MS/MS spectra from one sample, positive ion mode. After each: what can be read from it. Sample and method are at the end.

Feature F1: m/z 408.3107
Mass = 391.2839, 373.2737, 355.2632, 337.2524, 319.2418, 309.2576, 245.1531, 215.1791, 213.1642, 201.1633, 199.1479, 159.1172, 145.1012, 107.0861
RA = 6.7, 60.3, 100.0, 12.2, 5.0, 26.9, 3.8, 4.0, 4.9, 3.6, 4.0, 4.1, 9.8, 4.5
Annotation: Tentatively 7alpha-hydroxy-3-oxo-5beta-cholan-24-oate, CC(CCC(=O)O)C1CCC2C3C(O)CC4CC(=O)CCC4(C)C3CCC12C or a related isomer (C24H38O4, [M+NH4]+). Class: Steroids and steroid derivatives. Estimated probability 0.67. Retention time: 7.5 min.
Peaks:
- m/z 107.0861 C8H11+
- m/z 145.1012 C11H13+
- m/z 159.1172 C12H15+
- m/z 199.1479 C15H19+
- m/z 213.1642 C16H21+
- m/z 215.1791 C16H23+
- m/z 309.2576 C23H33+ (CH9NO4 lost)
- m/z 319.2418 C24H31+ (H11NO4 lost)
- m/z 337.2524 C24H33O+ (H9NO3 lost)
- m/z 355.2632 C24H35O2+ (2 H2O + NH3 lost)
- m/z 373.2737 C24H37O3+ (H2O + NH3 lost)
- m/z 391.2839 C24H39O4+ (NH3 lost)
Structure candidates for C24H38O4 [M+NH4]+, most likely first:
- Apocholic acid, CC(CCC(=O)O)C1CCC2=C3CCC4CC(O)CCC4(C)C3CC(O)C21C: 0.30
- 7alpha-hydroxy-3-oxo-5beta-cholan-24-oate, CC(CCC(=O)O)C1CCC2C3C(O)CC4CC(=O)CCC4(C)C3CCC12C: 0.12
- not listed: 0.58

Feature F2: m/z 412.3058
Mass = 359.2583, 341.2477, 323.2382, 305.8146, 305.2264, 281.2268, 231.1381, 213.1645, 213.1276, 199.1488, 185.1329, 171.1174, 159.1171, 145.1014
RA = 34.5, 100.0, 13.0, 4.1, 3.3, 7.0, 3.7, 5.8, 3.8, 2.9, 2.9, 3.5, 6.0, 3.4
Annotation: Tentatively Norcholic acid, CC(CC(=O)O)C1CCC2C3C(O)CC4CC(O)CCC4(C)C3CC(O)C12C (C23H38O5, [M+NH4]+). Class: Steroids and steroid derivatives. Estimated probability 0.53. Retention time: 6.7 min.
Peaks:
- m/z 159.1171 C12H15+
- m/z 213.1645 C16H21+
- m/z 281.2268 C21H29+
- m/z 323.2382 C23H31O+ (H11NO4 lost)
- m/z 341.2477 C23H33O2+ (H9NO3 lost)
- m/z 359.2583 C23H35O3+ (2 H2O + NH3 lost)
Structure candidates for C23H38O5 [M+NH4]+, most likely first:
- Norcholic acid, CC(CC(=O)O)C1CCC2C3C(O)CC4CC(O)CCC4(C)C3CC(O)C12C: 0.53
- CC(CCC(=O)O)C1CCC2C1C(O)CC1C2C(O)CC2CC(O)CCC21C: 0.08
- CC(CCC(=O)O)C1CCC2C3C(O)CC4CC(O)CCC4C3CC(O)C12C: 0.05
- Noravicholic acid, CC(CC(=O)O)C1C(O)CC2C3C(O)CC4CC(O)CCC4(C)C3CCC21C: 0.04
- CC(CCC(=O)O)C1C(O)CC2C1CCC1C2C(O)CC2CC(O)CCC21C: 0.04
- not listed: 0.26

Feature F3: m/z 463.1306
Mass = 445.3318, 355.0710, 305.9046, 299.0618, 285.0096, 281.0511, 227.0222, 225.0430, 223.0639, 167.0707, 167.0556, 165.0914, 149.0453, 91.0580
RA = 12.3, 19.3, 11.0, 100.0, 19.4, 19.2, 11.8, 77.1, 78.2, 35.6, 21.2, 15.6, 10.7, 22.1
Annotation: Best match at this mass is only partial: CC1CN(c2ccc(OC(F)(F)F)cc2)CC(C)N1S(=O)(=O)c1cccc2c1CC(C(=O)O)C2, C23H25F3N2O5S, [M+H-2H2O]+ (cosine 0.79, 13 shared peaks). No confident formula. Retention time: 8.3 min.

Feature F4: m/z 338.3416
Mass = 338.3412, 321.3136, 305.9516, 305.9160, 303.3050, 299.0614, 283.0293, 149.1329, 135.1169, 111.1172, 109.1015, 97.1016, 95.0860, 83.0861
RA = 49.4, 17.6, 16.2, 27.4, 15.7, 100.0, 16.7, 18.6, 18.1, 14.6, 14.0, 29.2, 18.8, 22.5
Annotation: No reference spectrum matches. No confident formula. Losses from the precursor: H2O + NH3 to 303.3050. Small ions: 135.1169 C10H15+, 111.1172 C8H15+, 109.1015 C8H13+, 97.1016 C7H13+, 95.0860 C7H11+, 83.0861 C6H11+. Retention time: 7.9 min.

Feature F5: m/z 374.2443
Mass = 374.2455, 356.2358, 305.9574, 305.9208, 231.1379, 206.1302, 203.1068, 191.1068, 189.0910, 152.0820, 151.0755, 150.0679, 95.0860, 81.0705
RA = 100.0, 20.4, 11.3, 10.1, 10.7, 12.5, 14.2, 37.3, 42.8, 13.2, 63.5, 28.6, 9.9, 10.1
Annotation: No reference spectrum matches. Candidate ion formulas, none certain: C21H32N3O3+ (85% of fragment height). If right, neutral C21H31N3O3, [M+H]+. Assuming C21H32N3O3+: fragment formulas: 231.1379 C15H19O2+, 206.1302 C11H16N3O+, 203.1068 C13H15O2+, 191.1068 C12H15O2+, 189.0910 C12H13O2+, 152.0820 C7H10N3O+, 151.0755 C9H11O2+, 95.0860 C7H11+, 81.0705 C6H9+. Losses from the precursor: H2O to 356.2358. Retention time: 7.9 min.

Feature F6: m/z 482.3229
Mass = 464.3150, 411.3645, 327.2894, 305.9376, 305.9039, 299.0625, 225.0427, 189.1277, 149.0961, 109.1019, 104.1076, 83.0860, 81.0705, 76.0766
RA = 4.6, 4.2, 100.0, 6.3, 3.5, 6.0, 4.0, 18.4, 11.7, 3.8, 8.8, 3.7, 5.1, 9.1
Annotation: Ion formula probably C23H49NO7P+. Class: Glycerophospholipids. Estimated probability 0.89. Retention time: 7.8 min.
Peaks:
- m/z 76.0766 C3H10NO+
- m/z 81.0705 C6H9+
- m/z 104.1076 C5H14NO+
- m/z 149.0961 C10H13O+
- m/z 189.1277 C13H17O+
- m/z 327.2894 C20H39O3+
- m/z 464.3150 C23H47NO6P+ (H2O lost)

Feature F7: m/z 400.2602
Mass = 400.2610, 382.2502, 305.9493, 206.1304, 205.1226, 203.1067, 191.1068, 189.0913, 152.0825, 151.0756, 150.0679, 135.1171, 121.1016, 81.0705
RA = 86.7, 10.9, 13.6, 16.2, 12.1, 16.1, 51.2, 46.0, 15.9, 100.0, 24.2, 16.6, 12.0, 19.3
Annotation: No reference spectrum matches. Candidate ion formulas, none certain: C21H39NO4P+ (88% of fragment height); C23H34N3O3+ (92% of fragment height). If right, neutral C21H38NO4P, [M+H]+. Assuming C21H39NO4P+: main product ions: 382.2502 C21H37NO3P+, 135.1171 C10H15+, 121.1016 C9H13+, 81.0705 C6H9+. Losses from the precursor: H2O to 382.2502. Retention time: 8.0 min.

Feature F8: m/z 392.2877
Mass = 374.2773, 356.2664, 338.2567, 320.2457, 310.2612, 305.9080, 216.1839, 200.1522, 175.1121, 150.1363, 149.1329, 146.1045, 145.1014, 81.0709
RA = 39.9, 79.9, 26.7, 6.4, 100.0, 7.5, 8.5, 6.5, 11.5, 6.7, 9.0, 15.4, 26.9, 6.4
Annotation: Ion formula C24H39O4+; adduct and structure open. The selected precursor is its M+1 isotope peak. Retention time: 7.5 min.

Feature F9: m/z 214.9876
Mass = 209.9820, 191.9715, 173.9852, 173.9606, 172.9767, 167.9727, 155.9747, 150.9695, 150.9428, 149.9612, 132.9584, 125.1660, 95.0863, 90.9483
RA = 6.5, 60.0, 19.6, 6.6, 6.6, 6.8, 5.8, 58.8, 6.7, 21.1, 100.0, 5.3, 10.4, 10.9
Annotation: Reads as inorganic or metal-containing ion. Estimated probability 0.80. Retention time: 7.1 min.

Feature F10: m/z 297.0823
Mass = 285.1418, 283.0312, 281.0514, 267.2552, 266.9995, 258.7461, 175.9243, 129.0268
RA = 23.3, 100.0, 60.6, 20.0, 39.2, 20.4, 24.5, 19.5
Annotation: Ion formula probably C12H13F3N2NaO2+. Some main peaks are unassigned, so the spectrum may be mixed. Retention time: 8.0 min.

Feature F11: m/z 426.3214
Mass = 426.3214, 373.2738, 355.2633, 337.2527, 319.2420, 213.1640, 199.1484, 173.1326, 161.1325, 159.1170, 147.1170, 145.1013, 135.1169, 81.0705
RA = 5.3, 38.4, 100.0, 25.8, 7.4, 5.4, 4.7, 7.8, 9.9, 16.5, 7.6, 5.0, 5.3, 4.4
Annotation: Likely Muricholic acid, CC(CCC(=O)O)C1CCC2C3C(O)C(O)C4CC(O)CCC4(C)C3CCC12C (C24H40O5, [M+NH4]+). Class: Steroids and steroid derivatives. Estimated probability 0.73. Retention time: 6.7 min.
Peaks:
- m/z 81.0705 C6H9+
- m/z 135.1169 C10H15+
- m/z 145.1013 C11H13+
- m/z 147.1170 C11H15+
- m/z 159.1170 C12H15+
- m/z 161.1325 C12H17+
- m/z 173.1326 C13H17+
- m/z 199.1484 C15H19+
- m/z 213.1640 C16H21+
- m/z 337.2527 C24H33O+ (H11NO4 lost)
- m/z 355.2633 C24H35O2+ (H9NO3 lost)
- m/z 373.2738 C24H37O3+ (2 H2O + NH3 lost)
- m/z 426.3214 C24H44NO5+ (precursor)
Structure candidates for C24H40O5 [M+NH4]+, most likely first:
- Muricholic acid, CC(CCC(=O)O)C1CCC2C3C(O)C(O)C4CC(O)CCC4(C)C3CCC12C: 0.73
- CC(CCC(=O)O)C1CCC2C3C(O)CC4CC(O)CCC4(C)C3C(O)CC12C: 0.05
- not listed: 0.22

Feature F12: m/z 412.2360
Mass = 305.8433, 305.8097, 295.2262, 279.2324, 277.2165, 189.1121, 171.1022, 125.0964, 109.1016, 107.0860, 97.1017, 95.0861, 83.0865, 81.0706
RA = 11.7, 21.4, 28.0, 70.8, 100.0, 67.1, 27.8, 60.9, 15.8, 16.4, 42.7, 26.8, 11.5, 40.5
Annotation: Ion formula probably C18H38NO7S+. Estimated probability 0.72. Retention time: 7.0 min.
Peaks:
- m/z 81.0706 C6H9+
- m/z 83.0865 C6H11+
- m/z 95.0861 C7H11+
- m/z 97.1017 C7H13+
- m/z 107.0860 C8H11+
- m/z 109.1016 C8H13+
- m/z 125.0964 C8H13O+
- m/z 171.1022 C9H15O3+
- m/z 189.1121 C9H17O4+

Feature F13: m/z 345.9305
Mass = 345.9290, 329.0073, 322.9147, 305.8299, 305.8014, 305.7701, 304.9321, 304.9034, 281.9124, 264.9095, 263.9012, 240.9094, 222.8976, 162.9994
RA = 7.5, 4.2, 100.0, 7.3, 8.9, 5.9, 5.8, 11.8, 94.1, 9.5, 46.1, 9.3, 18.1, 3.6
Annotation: Reads as inorganic or metal-containing ion. Estimated probability 0.80. Retention time: 7.5 min.

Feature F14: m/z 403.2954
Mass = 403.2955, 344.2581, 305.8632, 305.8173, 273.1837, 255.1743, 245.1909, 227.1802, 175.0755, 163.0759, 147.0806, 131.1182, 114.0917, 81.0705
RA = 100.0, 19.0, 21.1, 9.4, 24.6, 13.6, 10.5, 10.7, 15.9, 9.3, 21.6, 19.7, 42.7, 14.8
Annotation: Ion formula probably C24H39N2O3+. This ion alone may not settle the call. Estimated probability 0.87. Retention time: 7.3 min.
Peaks:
- m/z 81.0705 C6H9+
- m/z 114.0917 C6H12NO+
- m/z 131.1182 C6H15N2O+
- m/z 147.0806 C10H11O+
- m/z 163.0759 C10H11O2+
- m/z 175.0755 C11H11O2+
- m/z 227.1802 C17H23+
- m/z 245.1909 C17H25O+
- m/z 255.1743 C18H23O+
- m/z 344.2581 C22H34NO2+ (C2H5NO lost)
- m/z 403.2955 C24H39N2O3+ (precursor)

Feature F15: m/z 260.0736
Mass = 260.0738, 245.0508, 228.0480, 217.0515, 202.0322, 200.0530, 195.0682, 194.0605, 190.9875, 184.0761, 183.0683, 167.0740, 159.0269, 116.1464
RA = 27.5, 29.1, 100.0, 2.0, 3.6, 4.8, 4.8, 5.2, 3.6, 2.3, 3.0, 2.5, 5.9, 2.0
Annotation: C14H14NO2S+; most likely C14H13NO2S as [M+H]+. No structure assigned. Estimated probability 0.83. Retention time: 7.7 min.
Peaks:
- m/z 159.0269 C10H7S+
- m/z 194.0605 C13H8NO+ (CH6OS lost)
- m/z 200.0530 C12H10NS+ (C2H4O2 lost)
- m/z 228.0480 C13H10NOS+ (CH4O lost)
- m/z 245.0508 C13H11NO2S+•
- m/z 260.0738 C14H14NO2S+ (precursor)
Structure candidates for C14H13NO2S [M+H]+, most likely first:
- COC(=O)C1=CSC(C)c2c1[nH]c1ccccc21: 0.12
- not listed: 0.88

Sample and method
Organism: Mus musculus
Instrument: Q Exactive
This injection: health: healthy; extract: methanol-water (4:1); material: feces; method: C18 reverse phase, positive ESI, Q Exactive
Project: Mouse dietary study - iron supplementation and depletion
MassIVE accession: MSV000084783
